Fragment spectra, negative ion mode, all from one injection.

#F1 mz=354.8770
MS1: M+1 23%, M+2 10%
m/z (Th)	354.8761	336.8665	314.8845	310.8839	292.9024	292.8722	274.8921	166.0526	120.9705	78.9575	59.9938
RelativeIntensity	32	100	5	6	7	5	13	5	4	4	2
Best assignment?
Reads as inorganic or metal-containing ion. (p = 0.80). Elutes at 1116 s. CE 35.

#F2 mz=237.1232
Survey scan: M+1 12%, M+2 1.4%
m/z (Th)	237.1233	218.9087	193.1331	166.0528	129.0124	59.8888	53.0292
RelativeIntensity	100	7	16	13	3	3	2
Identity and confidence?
Best ion formula, uncertain: C12H17N2O3-. A better scan would help confirm this. Elutes at 1123 s. CE 35.

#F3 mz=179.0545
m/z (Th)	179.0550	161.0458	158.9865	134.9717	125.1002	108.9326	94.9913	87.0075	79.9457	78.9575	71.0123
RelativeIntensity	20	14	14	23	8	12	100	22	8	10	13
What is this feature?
Best ion formula, uncertain: C6H11O6-. Another ion of the same compound would help confirm this. Much of the strong signal is not assigned to this ion. The spectrum may be mixed. Elutes at 1120 s. CE 35.

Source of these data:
Species: Mus musculus
Mass spectrometer: Thermo Q Exactive Orbitrap
Preparation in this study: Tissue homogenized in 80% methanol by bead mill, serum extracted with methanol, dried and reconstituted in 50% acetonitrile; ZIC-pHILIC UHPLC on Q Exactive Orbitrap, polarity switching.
Time: embryonic day 18
Health: diabetic pregnancy (hyperglycemic)
Genotype: Akita diabetic dam
Material: maternal serum
Treatment: 13C-glucose infusion of dam for 3 hours
Study: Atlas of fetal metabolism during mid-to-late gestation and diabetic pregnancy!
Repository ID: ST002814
